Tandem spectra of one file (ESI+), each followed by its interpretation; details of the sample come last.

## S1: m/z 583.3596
dominant, >50% | 199.0226
major, 15-50% | 163.0012 217.0321 [C6H10NaO7+] 583.3632 [C33H52NaO7+ precursor]
minor, 4-15% | 145.1063 181.0122 [C8H5O5+] 200.0285 218.0367 390.3468 440.3088
Call: Best ion formula, uncertain: C33H52NaO7+. Retention 5.3 min.
Possible structures for C33H52O7 [M+Na]+ (probability): Vitamin D3 glucosiduronate, C=C1CCC(OC2OC(C(=O)O)C(O)C(O)C2O)CC1=CC=C1CCCC2(C)C1CCC2C(C)CCCC(C)C 0.16; CC(C)=CCCC(C)C1CCC2C3CC=C4CC(OC5OC(C(=O)O)C(O)C(O)C5O)CCC4(C)C3CCC12C (in silico) 0.04; none of these 0.80

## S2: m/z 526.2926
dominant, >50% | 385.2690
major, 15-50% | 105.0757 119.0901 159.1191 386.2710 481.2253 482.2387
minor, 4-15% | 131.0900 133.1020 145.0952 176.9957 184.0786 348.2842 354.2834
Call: Ion formula C27H45NO7P+; adduct and structure open. Retention 5.7 min.

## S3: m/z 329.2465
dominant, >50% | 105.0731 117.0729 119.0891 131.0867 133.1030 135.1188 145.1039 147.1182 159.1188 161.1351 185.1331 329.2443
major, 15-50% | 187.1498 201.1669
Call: Ion formula C22H33O2+; adduct and structure open. A better scan would help confirm this. Much of the strong signal is not assigned to this ion. Retention 7.2 min.

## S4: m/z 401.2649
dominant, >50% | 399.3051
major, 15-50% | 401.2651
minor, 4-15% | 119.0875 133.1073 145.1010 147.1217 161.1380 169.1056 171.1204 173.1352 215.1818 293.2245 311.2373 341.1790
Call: Best ion formula, uncertain: C23H38NaO4+. A better scan would help confirm this. Much of the strong signal is not assigned to this ion. Retention 6.9 min.

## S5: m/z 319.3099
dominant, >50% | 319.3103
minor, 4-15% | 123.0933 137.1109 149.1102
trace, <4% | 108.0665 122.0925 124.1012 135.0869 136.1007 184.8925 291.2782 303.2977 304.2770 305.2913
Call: Best ion formula, uncertain: C21H39N2+. A better scan would help confirm this. Retention 8.6 min.

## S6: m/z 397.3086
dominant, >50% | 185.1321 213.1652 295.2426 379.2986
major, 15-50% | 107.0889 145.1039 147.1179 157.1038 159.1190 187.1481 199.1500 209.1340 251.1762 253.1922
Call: Best ion formula, uncertain: C27H41O2+. A better scan would help confirm this. Retention 6.0 min.

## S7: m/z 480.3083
dominant, >50% | 339.2913 [C21H39O3+]
major, 15-50% | 184.0784 308.2938 [C20H38NO+] 340.2915
minor, 4-15% | 95.0902 97.1098 104.1086 121.1029 135.1213 149.1372 163.1588 168.0802 [C12H10N+] 247.2457 265.2568
Call: Ion formula C23H47NO7P+; adduct and structure open. Class: Glycerophospholipids. A better scan would help confirm this. Retention 6.0 min.

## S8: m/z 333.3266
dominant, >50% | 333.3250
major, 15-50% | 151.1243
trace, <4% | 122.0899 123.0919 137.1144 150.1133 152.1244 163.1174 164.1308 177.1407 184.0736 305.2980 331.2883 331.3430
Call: Best ion formula, uncertain: C22H41N2+. A better scan would help confirm this. Retention 8.8 min.

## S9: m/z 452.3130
dominant, >50% | 280.2995 [C19H38N+]
major, 15-50% | 281.3003 298.3115 [C19H40NO+]
minor, 4-15% | 313.2724 [C19H37O3+] 378.2776 [C19H41NO4P+ (C3H6O2 lost)] 434.2946 449.2873 452.3148 [C22H47NO6P+ precursor]
Call: Probably LPE O-17:1, C22H46NO6P, as [M+H]+. Retention 6.2 min.

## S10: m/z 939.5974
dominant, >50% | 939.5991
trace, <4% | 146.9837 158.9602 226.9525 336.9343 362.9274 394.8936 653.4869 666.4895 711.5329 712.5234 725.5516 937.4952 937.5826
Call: Best ion formula, uncertain: C51H88O13P+. A better scan would help confirm this. Retention 8.6 min.

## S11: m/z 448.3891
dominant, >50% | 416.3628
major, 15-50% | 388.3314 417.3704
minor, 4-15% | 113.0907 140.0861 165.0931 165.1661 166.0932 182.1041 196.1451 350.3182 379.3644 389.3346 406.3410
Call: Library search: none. Formula candidates: C27H50N3O2+ 0.17. Mass differences fit CH4O to 416.3628, C3H6 to 406.3410. Retention 7.0 min.

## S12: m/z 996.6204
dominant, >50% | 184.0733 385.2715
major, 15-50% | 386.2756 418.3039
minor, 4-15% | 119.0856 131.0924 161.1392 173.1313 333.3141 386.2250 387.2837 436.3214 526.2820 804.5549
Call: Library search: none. No confident formula. Fragments with one fitting formula: 161.1392 C6H17N4O+, 119.0856 C9H11+. Retention 7.7 min.

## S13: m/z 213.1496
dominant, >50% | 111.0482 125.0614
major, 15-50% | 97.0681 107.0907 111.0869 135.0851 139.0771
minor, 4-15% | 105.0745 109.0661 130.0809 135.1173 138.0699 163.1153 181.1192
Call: Best ion formula, uncertain: C12H21O3+. The call may need more than this one scan. Much of the strong signal is not assigned to this ion. Retention 5.5 min.

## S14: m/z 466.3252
dominant, >50% | 294.3133 [C20H40N+]
major, 15-50% | 295.3177 312.3229
minor, 4-15% | 133.1003 [C10H13+] 145.1018 [C11H13+] 147.1171 [C11H15+] 148.1230 155.0150 159.1197 184.0764 293.2997 294.2064 448.3104 463.2966
Call: Ion formula C23H49NO6P+; adduct and structure open. A better scan would help confirm this. Retention 6.4 min.

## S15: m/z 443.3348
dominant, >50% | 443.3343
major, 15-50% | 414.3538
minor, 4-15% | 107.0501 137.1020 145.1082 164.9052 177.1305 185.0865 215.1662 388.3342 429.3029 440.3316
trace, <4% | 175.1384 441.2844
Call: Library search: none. No confident formula. Fragments with one fitting formula: 107.0501 C7H7O+. Retention 6.8 min.

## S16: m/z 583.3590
dominant, >50% | 199.0222 217.0289 390.3486
major, 15-50% | 583.3659 [C33H52NaO7+ precursor]
minor, 4-15% | 117.0757 133.1047 163.0030 200.0273 218.0422 390.2881 [C26H39NaO+•] 391.3338 467.3285 503.3267 513.2571
Call: Best ion formula, uncertain: C33H52NaO7+. Retention 5.3 min.

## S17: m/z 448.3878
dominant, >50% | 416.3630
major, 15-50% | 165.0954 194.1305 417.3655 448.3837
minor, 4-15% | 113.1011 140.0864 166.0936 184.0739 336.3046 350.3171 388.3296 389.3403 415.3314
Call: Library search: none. Formula candidates: C27H50N3O2+ 0.09. Mass differences fit CH4O to 416.3630. Retention 6.9 min.

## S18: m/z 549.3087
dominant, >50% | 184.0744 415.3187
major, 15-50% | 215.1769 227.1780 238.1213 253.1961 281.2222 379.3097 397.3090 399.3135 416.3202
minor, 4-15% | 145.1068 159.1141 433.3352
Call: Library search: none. No confident formula. Retention 6.0 min.

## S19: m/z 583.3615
dominant, >50% | 199.0235 [C8H7O6+]
major, 15-50% | 217.0340 [C8H9O7+] 583.3617 [C33H52NaO7+ precursor]
minor, 4-15% | 157.0138 [C6H5O5+] 163.0022 181.0107 [C6H6NaO5+] 200.0249 390.3442
Call: Best ion formula, uncertain: C33H52NaO7+. Retention 5.3 min.
Possible structures for C33H52O7 [M+Na]+ (probability): Vitamin D3 glucosiduronate, C=C1CCC(OC2OC(C(=O)O)C(O)C(O)C2O)CC1=CC=C1CCCC2(C)C1CCC2C(C)CCCC(C)C 0.16; CC(C)=CCCC(C)C1CCC2C3CC=C4CC(OC5OC(C(=O)O)C(O)C(O)C5O)CCC4(C)C3CCC12C (in silico) 0.04; none of these 0.80

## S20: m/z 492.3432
dominant, >50% | 320.3323 [C22H42N+]
major, 15-50% | 321.3344 338.3411 [C22H44NO+]
minor, 4-15% | 184.0684 339.3510 474.3360 [C25H49NO5P+ (H2O lost)] 492.3463 [C25H51NO6P+ precursor]
Call: Probably LPE O-20:2, C25H50NO6P, as [M+H]+. Retention 6.6 min.

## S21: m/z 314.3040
dominant, >50% | 296.2932 [C19H38NO+ (H2O lost)]
major, 15-50% | 266.2849 [C18H36N+ (CH4O2 lost)] 278.2835 [C19H36N+ (2 H2O lost)] 297.2980
minor, 4-15% | 95.0881 109.1078 135.1218 266.2454 267.2940 279.2748
Call: Best ion formula, uncertain: C19H40NO2+. This ion alone may not settle the call. Retention 5.5 min.

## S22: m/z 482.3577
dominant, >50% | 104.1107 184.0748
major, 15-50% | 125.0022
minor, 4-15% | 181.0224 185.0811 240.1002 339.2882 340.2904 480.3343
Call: Probably LPC O-16:0, C24H52NO6P, as [M+H]+. Retention 6.0 min.

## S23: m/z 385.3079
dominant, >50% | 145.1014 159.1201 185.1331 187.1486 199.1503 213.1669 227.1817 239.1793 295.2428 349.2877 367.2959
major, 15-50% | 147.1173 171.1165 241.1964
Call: Likely formula C26H44O4 ([M+H-2H2O]+, ion C26H41O2+). Retention 5.8 min.

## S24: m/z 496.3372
dominant, >50% | 355.3191 [C22H43O3+]
major, 15-50% | 184.0746 [C12H10NO+] 356.3221
minor, 4-15% | 104.1104 137.1357 155.0126 294.3101 313.2684 324.3298 325.3264
Call: Best ion formula, uncertain: C24H51NO7P+. Class: Glycerophospholipids. A better scan would help confirm this. Retention 6.5 min.

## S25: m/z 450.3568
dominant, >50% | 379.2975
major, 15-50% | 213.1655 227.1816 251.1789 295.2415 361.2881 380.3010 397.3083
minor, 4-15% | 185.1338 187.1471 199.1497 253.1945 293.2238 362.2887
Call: Ion formula C27H48NO4+; adduct and structure open. A better scan would help confirm this. Retention 6.0 min.

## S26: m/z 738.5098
dominant, >50% | 313.2703 597.4875 [C39H65O4+]
major, 15-50% | 184.0720 [C5H15NO4P+] 200.9503 598.4927
minor, 4-15% | 109.1032 145.1052 159.1186 201.1677 239.2337 270.9586 314.2800 359.2524 599.4785 [C35H68O5P+]
Call: Ion formula C41H73NO8P+; adduct and structure open. Class: Glycerophospholipids. A better scan would help confirm this. Retention 8.8 min.

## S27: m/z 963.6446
dominant, >50% | 341.3047 [C21H41O3+] 482.3226
major, 15-50% | 310.3084 [C20H40NO+] 342.3031 464.3095 483.3203
minor, 4-15% | 216.0577 267.2711 342.2648 [C19H36NO4+] 421.2727 461.2848 465.3168 480.2210 526.2873
Call: Best ion formula, uncertain: C46H97N2O14P2+. A better scan would help confirm this. Retention 6.4 min.

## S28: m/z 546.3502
dominant, >50% | 487.2760 [C23H45NaO7P+ (C3H9N lost)]
major, 15-50% | 104.1112 146.9847 [C4H4O4P+] 184.0764 [C12H10NO+] 341.3032 [C21H41O3+] 415.3223 488.2679
minor, 4-15% | 159.1141 207.9942 213.1608 253.1951 [C19H25+] 397.3067 443.2562 546.3549 [C26H54NNaO7P+ precursor]
Call: Likely formula C26H54NO7P ([M+Na]+, ion C26H54NNaO7P+). Class: Glycerophospholipids. Retention 6.4 min.

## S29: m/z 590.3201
dominant, >50% | 146.9840 [C4H4O4P+]
major, 15-50% | 385.2730 407.2491 531.2468 [C27H41NaO7P+ (C3H9N lost)] 587.2562
minor, 4-15% | 107.0883 147.0870 147.9867 162.0329 397.3087 408.2535 473.3192 [C29H46O3P+] 491.3054 532.2301
Call: Tentatively the lipid LPC 22:6 (C30H50NO7P, [M+Na]+). Retention 5.7 min.

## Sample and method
Source given for the study: animalia
Mass spectrometer: maXis
Preparation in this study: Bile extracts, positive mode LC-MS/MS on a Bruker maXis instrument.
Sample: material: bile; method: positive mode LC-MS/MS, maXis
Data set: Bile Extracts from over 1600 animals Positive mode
Keywords: Bile Acids, Animals, Bile Salts
